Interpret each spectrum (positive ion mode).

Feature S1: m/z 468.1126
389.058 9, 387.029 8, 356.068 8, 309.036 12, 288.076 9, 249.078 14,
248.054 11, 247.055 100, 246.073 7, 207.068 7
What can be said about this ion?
Not annotated. It comes off at 2.3 min.

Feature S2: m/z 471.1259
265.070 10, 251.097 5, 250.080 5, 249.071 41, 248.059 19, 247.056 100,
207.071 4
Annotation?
No confident match or formula. It comes off at 2.4 min.

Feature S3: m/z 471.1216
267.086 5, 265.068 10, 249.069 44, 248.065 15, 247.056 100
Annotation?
Ranked ion formulas (unconfirmed): C19H23N2O12+, score 0.09. It comes off at 2.5 min.

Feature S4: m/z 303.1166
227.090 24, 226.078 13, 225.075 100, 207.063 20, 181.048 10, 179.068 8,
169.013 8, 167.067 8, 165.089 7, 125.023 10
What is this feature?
Ranked ion formulas (unconfirmed): C12H19N2O7+, score 0.20. It comes off at 2.6 min.

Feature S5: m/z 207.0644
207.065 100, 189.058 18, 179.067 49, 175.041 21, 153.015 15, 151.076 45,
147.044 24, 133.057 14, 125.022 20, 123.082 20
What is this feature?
Composition C11H11O4+; not identified further. It comes off at 2.6 min.

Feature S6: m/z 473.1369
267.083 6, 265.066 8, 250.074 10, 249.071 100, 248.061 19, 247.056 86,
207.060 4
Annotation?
Ranked ion formulas (unconfirmed): C23H25N2O7S+, score 0.10. It comes off at 2.7 min.

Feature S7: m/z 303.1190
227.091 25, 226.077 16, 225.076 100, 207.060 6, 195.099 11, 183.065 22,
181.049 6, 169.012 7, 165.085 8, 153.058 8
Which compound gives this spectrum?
Ranked ion formulas (unconfirmed): C12H19N2O7+, score 0.17. It comes off at 2.8 min.

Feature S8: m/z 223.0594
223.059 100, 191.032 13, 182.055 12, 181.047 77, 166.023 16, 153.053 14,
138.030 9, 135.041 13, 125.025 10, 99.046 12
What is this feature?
Best ion formula, uncertain: C11H11O5+. The call may need more than this one scan. Some main peaks are unassigned, so the spectrum may be mixed. It comes off at 2.9 min.

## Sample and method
Source given for the study: Fungi
Instrument: maXis
Study design: A collection of fungal isolates from varied environments profiled by LC-MS on a maXis instrument for the GNPS platform.
Method: maXis
Data set: Fungi Collection
